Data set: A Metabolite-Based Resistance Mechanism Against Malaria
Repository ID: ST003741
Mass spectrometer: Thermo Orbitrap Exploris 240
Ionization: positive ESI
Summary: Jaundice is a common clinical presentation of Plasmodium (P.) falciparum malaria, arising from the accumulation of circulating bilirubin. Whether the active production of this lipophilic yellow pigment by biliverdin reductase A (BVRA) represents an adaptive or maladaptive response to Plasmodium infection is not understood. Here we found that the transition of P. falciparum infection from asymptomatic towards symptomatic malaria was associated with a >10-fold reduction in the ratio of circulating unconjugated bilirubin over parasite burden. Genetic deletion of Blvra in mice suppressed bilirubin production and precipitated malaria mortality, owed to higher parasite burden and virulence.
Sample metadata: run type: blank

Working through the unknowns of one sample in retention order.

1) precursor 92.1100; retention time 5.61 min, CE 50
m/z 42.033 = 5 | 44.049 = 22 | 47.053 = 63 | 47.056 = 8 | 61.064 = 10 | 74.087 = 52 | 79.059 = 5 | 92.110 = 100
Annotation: Neutral losses: C2H7N to 47.053.

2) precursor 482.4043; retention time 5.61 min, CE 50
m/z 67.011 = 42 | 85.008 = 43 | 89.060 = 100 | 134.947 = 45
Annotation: Best ion formula, uncertain: C25H56NO7+. This scan alone may not settle the call. Much of the strong signal is not assigned to this ion.

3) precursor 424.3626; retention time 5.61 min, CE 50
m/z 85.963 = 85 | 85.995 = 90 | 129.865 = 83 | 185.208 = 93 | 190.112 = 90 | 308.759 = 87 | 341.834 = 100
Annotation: Best ion formula, uncertain: C22H50NO6+. This scan alone may not settle the call. Much of the strong signal is not assigned to this ion.

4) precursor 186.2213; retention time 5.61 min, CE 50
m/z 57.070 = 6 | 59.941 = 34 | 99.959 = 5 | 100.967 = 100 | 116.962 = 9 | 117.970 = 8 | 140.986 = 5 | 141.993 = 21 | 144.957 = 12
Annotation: Best ion formula, uncertain: C12H28N+. This scan alone may not settle the call. Much of the strong signal is not assigned to this ion. The spectrum may be mixed.

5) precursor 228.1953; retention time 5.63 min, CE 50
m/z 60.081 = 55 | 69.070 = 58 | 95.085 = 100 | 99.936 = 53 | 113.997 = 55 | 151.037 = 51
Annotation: Best ion formula, uncertain: C13H26NO2+. Estimated probability 0.86.
Annotated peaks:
- m/z 60.081 C3H10N+ (C10H16O2 lost)
- m/z 69.070 C5H9+ (C8H17NO2 lost)
- m/z 95.085 C7H11+ (C6H15NO2 lost)

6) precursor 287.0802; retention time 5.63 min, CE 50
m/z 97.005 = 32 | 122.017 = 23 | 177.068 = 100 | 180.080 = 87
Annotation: Best ion formula, uncertain: C9H21O6P2+. This scan alone may not settle the call. Estimated probability 0.69.
Structure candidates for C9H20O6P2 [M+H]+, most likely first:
- CCC1(COP(C)(=O)OC)COP(C)(=O)OC1 (28%)
- something else (72%)
Annotated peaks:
- m/z 97.005 CH6O3P+ (C8H15O3P lost)
- m/z 177.068 C7H14O3P+ (C2H7O3P lost)

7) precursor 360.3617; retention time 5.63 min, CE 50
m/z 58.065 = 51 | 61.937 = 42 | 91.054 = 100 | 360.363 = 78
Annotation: Tentatively Cetalkonium, CCCCCCCCCCCCCCCC[N+](C)(C)Cc1ccccc1 or a related isomer (C25H46N, [M]+). Class: Benzene and substituted derivatives. Estimated probability 0.67.
Structure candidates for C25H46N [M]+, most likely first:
- Cetalkonium, CCCCCCCCCCCCCCCC[N+](C)(C)Cc1ccccc1 (49%)
- something else (51%)
Annotated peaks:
- m/z 58.065 C3H8N+
- m/z 91.054 C7H7+
- m/z 360.363 C25H46N+ precursor

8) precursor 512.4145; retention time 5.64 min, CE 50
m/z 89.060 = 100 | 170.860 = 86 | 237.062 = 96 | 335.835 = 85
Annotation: Best ion formula, uncertain: C26H58NO8+. This scan alone may not settle the call.

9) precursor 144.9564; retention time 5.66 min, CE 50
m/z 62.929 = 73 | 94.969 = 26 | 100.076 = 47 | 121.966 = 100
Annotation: Reads as inorganic or metal-containing ion. Estimated probability 0.65.

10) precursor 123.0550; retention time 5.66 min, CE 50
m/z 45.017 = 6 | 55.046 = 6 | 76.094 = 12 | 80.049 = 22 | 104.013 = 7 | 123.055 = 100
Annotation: C6H7N2O+; most likely C6H6N2O as [M+H]+. No structure assigned.

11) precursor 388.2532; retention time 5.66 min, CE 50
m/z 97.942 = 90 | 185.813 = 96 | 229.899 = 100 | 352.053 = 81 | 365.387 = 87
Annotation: Best ion formula, uncertain: C16H38NO9+. This scan alone may not settle the call. Much of the strong signal is not assigned to this ion. The spectrum may be mixed.

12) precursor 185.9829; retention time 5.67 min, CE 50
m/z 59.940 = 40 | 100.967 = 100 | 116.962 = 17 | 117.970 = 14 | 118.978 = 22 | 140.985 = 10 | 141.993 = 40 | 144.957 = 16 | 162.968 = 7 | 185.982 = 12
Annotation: Reads as inorganic or metal-containing ion. Estimated probability 0.80.

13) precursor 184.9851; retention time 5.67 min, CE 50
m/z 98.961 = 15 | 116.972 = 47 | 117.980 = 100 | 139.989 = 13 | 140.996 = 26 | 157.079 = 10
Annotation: Reads as inorganic or metal-containing ion. Estimated probability 0.80.

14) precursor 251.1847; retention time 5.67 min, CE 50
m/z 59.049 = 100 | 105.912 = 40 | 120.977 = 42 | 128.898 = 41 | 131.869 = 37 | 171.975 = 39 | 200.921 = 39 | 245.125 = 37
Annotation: Best ion formula, uncertain: C12H27O5+. This scan alone may not settle the call. Much of the strong signal is not assigned to this ion.

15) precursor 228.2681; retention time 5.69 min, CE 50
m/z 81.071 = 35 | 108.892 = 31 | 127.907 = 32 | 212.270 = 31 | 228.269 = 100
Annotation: Composition C15H34N+; not identified further. This scan alone may not settle the call. The spectrum may be mixed.

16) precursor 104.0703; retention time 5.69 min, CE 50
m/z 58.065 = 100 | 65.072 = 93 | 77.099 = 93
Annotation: Best ion formula, uncertain: C4H10NO2+.

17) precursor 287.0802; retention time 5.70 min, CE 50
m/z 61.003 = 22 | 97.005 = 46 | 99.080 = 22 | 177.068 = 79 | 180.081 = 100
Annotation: Best ion formula, uncertain: C9H21O6P2+. This scan alone may not settle the call. Estimated probability 0.81.
Annotated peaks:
- m/z 97.005 CH6O3P+ (C8H15O3P lost)
- m/z 99.080 C6H11O+ (C3H10O5P2 lost)
- m/z 177.068 C7H14O3P+ (C2H7O3P lost)

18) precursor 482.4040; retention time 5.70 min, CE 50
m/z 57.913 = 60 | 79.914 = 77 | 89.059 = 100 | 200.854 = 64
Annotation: Best ion formula, uncertain: C25H56NO7+. This scan alone may not settle the call. Much of the strong signal is not assigned to this ion.

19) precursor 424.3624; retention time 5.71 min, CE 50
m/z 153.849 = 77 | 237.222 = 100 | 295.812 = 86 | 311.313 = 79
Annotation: Best ion formula, uncertain: C22H50NO6+. This scan alone may not settle the call. Much of the strong signal is not assigned to this ion.

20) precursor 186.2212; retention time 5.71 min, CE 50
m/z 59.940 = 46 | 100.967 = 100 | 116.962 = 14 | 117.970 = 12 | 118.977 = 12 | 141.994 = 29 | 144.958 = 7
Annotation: Best ion formula, uncertain: C12H28N+. This scan alone may not settle the call. Much of the strong signal is not assigned to this ion. The spectrum may be mixed.

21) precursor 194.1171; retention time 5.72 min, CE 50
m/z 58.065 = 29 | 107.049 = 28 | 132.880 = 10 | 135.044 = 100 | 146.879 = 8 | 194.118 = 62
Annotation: Neutral losses: C3H9N to 135.044.

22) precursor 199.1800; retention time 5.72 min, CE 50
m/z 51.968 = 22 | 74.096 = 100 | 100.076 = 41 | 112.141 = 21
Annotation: Best ion formula, uncertain: C11H23N2O+. Class: Organic carbonic acids and derivatives. Estimated probability 0.78.
Structure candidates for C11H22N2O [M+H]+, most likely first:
- 3-cyclohexyl-1,1-diethylurea, CCN(CC)C(=O)NC1CCCCC1 (26%)
- something else (74%)
Annotated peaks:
- m/z 74.096 C4H12N+ (C7H11NO lost)
- m/z 100.076 C5H10NO+ (C6H13N lost)

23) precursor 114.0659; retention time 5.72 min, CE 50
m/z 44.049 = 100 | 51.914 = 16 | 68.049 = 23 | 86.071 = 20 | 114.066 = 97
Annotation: [M+H]+ of C4H7N3O, probably Creatinine, CN1CC(=O)NC1=N. Estimated probability 0.85.
Structure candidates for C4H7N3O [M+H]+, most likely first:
- Creatinine, CN1CC(=O)NC1=N (85%)
- something else (15%)
Annotated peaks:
- m/z 44.049 C2H6N+ (C2H2N2O lost)
- m/z 86.071 C3H8N3+ (CO lost)
- m/z 114.066 C4H8N3O+ precursor

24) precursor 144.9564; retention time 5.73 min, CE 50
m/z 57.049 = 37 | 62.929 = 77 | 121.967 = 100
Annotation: Reads as inorganic or metal-containing ion. Estimated probability 0.80. The spectrum may be mixed.

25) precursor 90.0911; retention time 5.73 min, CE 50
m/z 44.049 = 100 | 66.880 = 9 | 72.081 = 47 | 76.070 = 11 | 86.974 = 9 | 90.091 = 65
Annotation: C4H12NO+; most likely C4H11NO as [M+H]+. No structure assigned. Class: Organonitrogen compounds. Estimated probability 0.82. The spectrum may be mixed.
Structure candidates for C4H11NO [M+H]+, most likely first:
- Dimethylethanolamine, CN(C)CCO (41%)
- something else (59%)
Annotated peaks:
- m/z 44.049 C2H6N+ (C2H6O lost)
- m/z 72.081 C4H10N+ (H2O lost)
- m/z 90.091 C4H12NO+ precursor

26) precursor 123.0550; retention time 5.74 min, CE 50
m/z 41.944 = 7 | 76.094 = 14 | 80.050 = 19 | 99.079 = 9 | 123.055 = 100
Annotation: C6H7N2O+; most likely C6H6N2O as [M+H]+. No structure assigned.

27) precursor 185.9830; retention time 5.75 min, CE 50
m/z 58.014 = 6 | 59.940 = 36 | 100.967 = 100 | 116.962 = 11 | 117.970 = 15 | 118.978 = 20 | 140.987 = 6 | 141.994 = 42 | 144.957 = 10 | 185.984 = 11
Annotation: Reads as inorganic or metal-containing ion. Estimated probability 0.80.

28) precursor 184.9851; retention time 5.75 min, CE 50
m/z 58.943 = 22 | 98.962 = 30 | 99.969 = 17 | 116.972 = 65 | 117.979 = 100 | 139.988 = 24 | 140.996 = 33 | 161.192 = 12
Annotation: Reads as inorganic or metal-containing ion. Estimated probability 0.80.

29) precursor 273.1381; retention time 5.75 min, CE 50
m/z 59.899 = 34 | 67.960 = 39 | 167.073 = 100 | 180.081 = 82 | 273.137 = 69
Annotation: Best ion formula, uncertain: C19H17N2+. Estimated probability 0.74.
Structure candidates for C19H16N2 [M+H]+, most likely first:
- N,N'-diphenylbenzenecarboximidamide, c1ccc(N=C(Nc2ccccc2)c2ccccc2)cc1 (18%)
- N-(benzhydrylideneamino)aniline, c1ccc(NN=C(c2ccccc2)c2ccccc2)cc1 (6%)
- something else (76%)
Annotated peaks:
- m/z 167.073 C12H9N+•
- m/z 180.081 C13H10N+ (C6H7N lost)
- m/z 273.137 C19H17N2+ precursor

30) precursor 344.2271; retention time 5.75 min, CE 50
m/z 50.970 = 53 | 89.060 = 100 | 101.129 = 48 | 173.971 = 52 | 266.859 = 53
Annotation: Tentatively heptaethylene glycol, OCCOCCOCCOCCOCCOCCOCCO or a related isomer (C14H30O8, [M+NH4]+). Much of the strong signal is not assigned to this ion.

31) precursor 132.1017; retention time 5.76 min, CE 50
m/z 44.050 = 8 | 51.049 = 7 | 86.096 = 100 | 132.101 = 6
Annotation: C6H14NO2+; most likely C6H13NO2 as [M+H]+. No structure assigned. Class: Carboxylic acids and derivatives. Estimated probability 0.78.
Structure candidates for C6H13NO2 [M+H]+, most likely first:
- Isoleucine, CCC(C)C(N)C(=O)O (26%)
- Leucine, CC(C)CC(N)C(=O)O (4%)
- something else (70%)
Annotated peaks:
- m/z 44.050 C2H6N+ (C4H8O2 lost)
- m/z 86.096 C5H12N+ (CH2O2 lost)
- m/z 132.101 C6H14NO2+ precursor

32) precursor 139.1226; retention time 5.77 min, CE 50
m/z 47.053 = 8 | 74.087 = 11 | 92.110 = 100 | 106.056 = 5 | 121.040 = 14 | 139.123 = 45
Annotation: Best ion formula, uncertain: C8H15N2+. This ion alone may not settle the call. Much of the strong signal is not assigned to this ion. The spectrum may be mixed.

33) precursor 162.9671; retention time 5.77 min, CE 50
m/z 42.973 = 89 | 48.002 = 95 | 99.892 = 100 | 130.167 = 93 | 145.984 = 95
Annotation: Reads as inorganic or metal-containing ion. Estimated probability 0.65.

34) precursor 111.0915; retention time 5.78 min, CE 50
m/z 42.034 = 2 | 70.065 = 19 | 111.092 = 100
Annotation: Composition C6H11N2+; not identified further. This scan alone may not settle the call. Estimated probability 0.97.
Annotated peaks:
- m/z 42.034 C2H4N+ (C4H7N lost)
- m/z 70.065 C4H8N+ (C2H3N lost)
- m/z 111.092 C6H11N2+ precursor
